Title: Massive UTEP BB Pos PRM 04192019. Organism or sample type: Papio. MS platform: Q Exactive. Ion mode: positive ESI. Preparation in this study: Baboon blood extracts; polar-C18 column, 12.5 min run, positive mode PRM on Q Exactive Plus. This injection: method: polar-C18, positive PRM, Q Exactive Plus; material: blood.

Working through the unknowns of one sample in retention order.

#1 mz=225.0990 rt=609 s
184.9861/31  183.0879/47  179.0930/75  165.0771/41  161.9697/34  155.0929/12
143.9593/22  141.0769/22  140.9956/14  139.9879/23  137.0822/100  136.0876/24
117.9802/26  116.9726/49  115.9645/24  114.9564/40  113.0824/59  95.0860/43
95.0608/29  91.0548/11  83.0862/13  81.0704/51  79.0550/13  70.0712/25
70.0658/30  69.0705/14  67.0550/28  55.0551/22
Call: Ion formula probably C9H13N4O3+. This spectrum alone may not be enough to confirm it.
Assigned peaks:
55.0551 = C4H7+ (C5H6N4O3 lost)
67.0550 = C5H7+ (C4H6N4O3 lost)
69.0705 = C5H9+ (C4H4N4O3 lost)
70.0658 = C4H8N+ (C5H5N3O3 lost)
79.0550 = C6H7+ (C3H6N4O3 lost)
81.0704 = C6H9+ (C3H4N4O3 lost)
83.0862 = C6H11+ (C3H2N4O3 lost)
91.0548 = C7H7+ (C2H6N4O3 lost)
95.0608 = C5H7N2+ (C4H6N2O3 lost)
95.0860 = C7H11+ (C2H2N4O3 lost)
113.0824 = C4H9N4+ (C5H4O3 lost)
136.0876 = C7H10N3+ (C2H3NO3 lost)
137.0822 = C6H9N4+ (C3H4O3 lost)
141.0769 = C5H9N4O+ (C4H4O2 lost)
155.0929 = C6H11N4O+ (C3H2O2 lost)
165.0771 = C7H9N4O+ (C2H4O2 lost)
179.0930 = C8H11N4O+ (CH2O2 lost)
183.0879 = C7H11N4O2+ (C2H2O lost)

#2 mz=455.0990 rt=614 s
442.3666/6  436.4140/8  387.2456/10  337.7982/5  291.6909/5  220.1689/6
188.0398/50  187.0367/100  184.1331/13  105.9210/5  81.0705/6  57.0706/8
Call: By mass alone: 81.0705 C6H9+, 57.0706 C4H9+.

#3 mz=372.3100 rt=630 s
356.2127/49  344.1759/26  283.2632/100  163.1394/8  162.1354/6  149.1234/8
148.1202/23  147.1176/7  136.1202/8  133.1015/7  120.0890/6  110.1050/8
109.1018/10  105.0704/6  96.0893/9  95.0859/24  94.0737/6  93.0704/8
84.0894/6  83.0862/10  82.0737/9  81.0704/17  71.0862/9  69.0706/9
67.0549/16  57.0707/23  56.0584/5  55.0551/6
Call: Ion formula probably C21H42NO4+.
Assigned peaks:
55.0551 = C4H7+
57.0707 = C4H9+
67.0549 = C5H7+
69.0706 = C5H9+
71.0862 = C5H11+
81.0704 = C6H9+
83.0862 = C6H11+
93.0704 = C7H9+
95.0859 = C7H11+
105.0704 = C8H9+
109.1018 = C8H13+
133.1015 = C10H13+
147.1176 = C11H15+
283.2632 = C18H35O2+ (C3H7NO2 lost)

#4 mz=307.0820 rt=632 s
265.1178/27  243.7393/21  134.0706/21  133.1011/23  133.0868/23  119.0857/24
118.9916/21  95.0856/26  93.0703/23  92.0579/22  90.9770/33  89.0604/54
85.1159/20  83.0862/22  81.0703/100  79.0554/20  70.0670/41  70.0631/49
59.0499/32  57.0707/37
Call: By mass alone: 119.0857 C9H11+, 95.0856 C7H11+, 93.0703 C7H9+, 89.0604 C4H9O2+, 83.0862 C6H11+, 81.0703 C6H9+, 79.0554 C6H7+, 59.0499 C3H7O+, 57.0707 C4H9+. Possible markers: 89.0604 (polyethylene glycol unit).

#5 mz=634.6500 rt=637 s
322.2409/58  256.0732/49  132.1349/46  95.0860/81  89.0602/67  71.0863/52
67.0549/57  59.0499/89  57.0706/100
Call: Ion formula probably C42H84NO2+.
Assigned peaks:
57.0706 = C4H9+
59.0499 = C3H7O+
67.0549 = C5H7+
71.0863 = C5H11+
95.0860 = C7H11+

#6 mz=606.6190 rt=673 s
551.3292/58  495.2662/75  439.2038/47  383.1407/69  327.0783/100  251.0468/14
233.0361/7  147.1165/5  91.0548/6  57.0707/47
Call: By mass alone: 91.0548 C7H7+, 57.0707 C4H9+.

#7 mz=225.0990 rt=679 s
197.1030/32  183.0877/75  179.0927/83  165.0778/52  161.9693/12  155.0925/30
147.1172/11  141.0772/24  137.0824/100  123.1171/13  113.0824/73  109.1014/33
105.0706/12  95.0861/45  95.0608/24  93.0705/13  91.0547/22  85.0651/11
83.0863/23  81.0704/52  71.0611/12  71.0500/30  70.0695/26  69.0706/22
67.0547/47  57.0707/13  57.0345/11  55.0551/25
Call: Ion C9H13N4O3+, likely [M+H]+ of C9H12N4O3; structure open. This scan alone may not settle the call.
Assigned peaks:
55.0551 = C4H7+ (C5H6N4O3 lost)
57.0345 = C3H5O+ (C6H8N4O2 lost)
57.0707 = C4H9+ (C5H4N4O3 lost)
67.0547 = C5H7+ (C4H6N4O3 lost)
69.0706 = C5H9+ (C4H4N4O3 lost)
71.0500 = C4H7O+ (C5H6N4O2 lost)
71.0611 = C3H7N2+ (C6H6N2O3 lost)
81.0704 = C6H9+ (C3H4N4O3 lost)
83.0863 = C6H11+ (C3H2N4O3 lost)
85.0651 = C5H9O+ (C4H4N4O2 lost)
91.0547 = C7H7+ (C2H6N4O3 lost)
93.0705 = C7H9+ (C2H4N4O3 lost)
95.0608 = C5H7N2+ (C4H6N2O3 lost)
95.0861 = C7H11+ (C2H2N4O3 lost)
113.0824 = C4H9N4+ (C5H4O3 lost)
137.0824 = C6H9N4+ (C3H4O3 lost)
141.0772 = C5H9N4O+ (C4H4O2 lost)
155.0925 = C6H11N4O+ (C3H2O2 lost)
165.0778 = C7H9N4O+ (C2H4O2 lost)
179.0927 = C8H11N4O+ (CH2O2 lost)
183.0877 = C7H11N4O2+ (C2H2O lost)
197.1030 = C8H13N4O2+ (CO lost)

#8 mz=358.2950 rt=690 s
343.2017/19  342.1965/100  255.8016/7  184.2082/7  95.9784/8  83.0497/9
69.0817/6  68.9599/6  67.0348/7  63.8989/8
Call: Ion formula probably C20H40NO4+.

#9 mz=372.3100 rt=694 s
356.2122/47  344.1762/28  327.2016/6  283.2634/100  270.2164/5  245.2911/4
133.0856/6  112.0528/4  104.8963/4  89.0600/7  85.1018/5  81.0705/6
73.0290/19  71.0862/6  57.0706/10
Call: Ion formula probably C21H42NO4+. This spectrum alone may not be enough to confirm it.
Assigned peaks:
57.0706 = C4H9+
71.0862 = C5H11+
73.0290 = C3H5O2+
81.0705 = C6H9+
85.1018 = C6H13+
283.2634 = C18H35O2+ (C3H7NO2 lost)

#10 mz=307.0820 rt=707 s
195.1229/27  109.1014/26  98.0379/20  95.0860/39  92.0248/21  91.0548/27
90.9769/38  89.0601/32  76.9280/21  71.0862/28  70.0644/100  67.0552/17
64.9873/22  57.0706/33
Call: By mass alone: 109.1014 C8H13+, 95.0860 C7H11+, 91.0548 C7H7+, 89.0601 C4H9O2+, 71.0862 C5H11+, 70.0644 C4H8N+, 67.0552 C5H7+, 57.0706 C4H9+. Possible markers: 91.0548 (benzyl or tropylium), 89.0601 (polyethylene glycol unit), 70.0644 (proline immonium).

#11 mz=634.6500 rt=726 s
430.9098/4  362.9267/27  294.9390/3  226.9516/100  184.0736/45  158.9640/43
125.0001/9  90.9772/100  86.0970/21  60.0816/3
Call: Reads as inorganic or metal-containing ion.

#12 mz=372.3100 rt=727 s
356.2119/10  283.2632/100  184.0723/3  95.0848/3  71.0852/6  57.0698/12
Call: Ion formula probably C21H42NO4+.
Assigned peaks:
57.0698 = C4H9+
71.0852 = C5H11+
283.2632 = C18H35O2+ (C3H7NO2 lost)

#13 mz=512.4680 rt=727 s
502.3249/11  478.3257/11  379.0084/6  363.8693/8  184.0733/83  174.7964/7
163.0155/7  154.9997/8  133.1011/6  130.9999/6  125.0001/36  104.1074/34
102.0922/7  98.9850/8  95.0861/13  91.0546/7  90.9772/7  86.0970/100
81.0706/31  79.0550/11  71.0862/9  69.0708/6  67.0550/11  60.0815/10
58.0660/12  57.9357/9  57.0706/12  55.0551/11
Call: By mass alone: 104.1074 C5H14NO+, 95.0861 C7H11+, 91.0546 C7H7+, 86.0970 C5H12N+, 81.0706 C6H9+, 79.0550 C6H7+, 71.0862 C5H11+, 69.0708 C5H9+, 67.0550 C5H7+, 60.0815 C3H10N+, 58.0660 C3H8N+, 57.0706 C4H9+, 55.0551 C4H7+. Possible markers: 104.1074 (choline).

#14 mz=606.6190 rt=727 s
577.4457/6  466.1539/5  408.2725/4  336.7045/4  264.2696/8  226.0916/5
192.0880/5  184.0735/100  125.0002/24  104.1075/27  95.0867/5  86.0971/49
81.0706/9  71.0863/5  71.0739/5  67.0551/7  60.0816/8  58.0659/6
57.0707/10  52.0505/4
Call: By mass alone: 104.1075 C5H14NO+, 95.0867 C7H11+, 86.0971 C5H12N+, 81.0706 C6H9+, 67.0551 C5H7+, 60.0816 C3H10N+, 58.0659 C3H8N+, 57.0707 C4H9+. Possible markers: 104.1075 (choline).

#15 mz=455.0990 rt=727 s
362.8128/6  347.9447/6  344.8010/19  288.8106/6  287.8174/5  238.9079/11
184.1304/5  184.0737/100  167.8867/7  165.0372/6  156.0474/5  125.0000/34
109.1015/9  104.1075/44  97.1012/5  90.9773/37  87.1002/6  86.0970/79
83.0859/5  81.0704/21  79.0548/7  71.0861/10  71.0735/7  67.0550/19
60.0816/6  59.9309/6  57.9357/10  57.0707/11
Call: Reads as inorganic or metal-containing ion. This scan alone may not settle the call.

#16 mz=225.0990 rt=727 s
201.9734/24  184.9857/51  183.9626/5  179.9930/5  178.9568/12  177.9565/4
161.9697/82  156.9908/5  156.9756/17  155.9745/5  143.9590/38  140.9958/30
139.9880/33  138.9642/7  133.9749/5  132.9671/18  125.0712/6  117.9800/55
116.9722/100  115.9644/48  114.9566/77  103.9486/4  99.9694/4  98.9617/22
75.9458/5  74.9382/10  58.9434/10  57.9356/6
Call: Reads as inorganic or metal-containing ion.

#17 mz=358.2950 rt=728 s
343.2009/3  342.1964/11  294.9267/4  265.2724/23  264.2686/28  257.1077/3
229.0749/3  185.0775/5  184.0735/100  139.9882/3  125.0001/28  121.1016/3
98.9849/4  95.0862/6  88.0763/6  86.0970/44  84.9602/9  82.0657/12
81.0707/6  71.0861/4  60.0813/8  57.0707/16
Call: By mass alone: 95.0862 C7H11+, 88.0763 C4H10NO+, 86.0970 C5H12N+, 82.0657 C5H8N+, 81.0707 C6H9+, 60.0813 C3H10N+, 57.0707 C4H9+.

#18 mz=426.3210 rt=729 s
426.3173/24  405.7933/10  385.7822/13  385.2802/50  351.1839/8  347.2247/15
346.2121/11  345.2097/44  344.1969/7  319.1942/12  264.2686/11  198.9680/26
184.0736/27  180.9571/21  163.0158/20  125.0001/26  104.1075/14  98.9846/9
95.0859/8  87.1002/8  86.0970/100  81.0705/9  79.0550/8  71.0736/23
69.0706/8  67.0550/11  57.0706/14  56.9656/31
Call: Losses from the precursor: C6H10O5 to 264.2686. By mass alone: 104.1075 C5H14NO+, 95.0859 C7H11+, 86.0970 C5H12N+, 81.0705 C6H9+, 79.0550 C6H7+, 69.0706 C5H9+, 67.0550 C5H7+, 57.0706 C4H9+.

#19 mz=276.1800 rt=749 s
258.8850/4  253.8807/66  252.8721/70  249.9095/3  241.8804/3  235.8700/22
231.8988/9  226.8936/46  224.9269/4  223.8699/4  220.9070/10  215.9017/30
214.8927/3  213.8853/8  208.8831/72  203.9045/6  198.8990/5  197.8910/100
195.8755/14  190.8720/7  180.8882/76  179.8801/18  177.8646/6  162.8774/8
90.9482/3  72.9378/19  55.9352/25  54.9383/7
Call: Reads as inorganic or metal-containing ion.
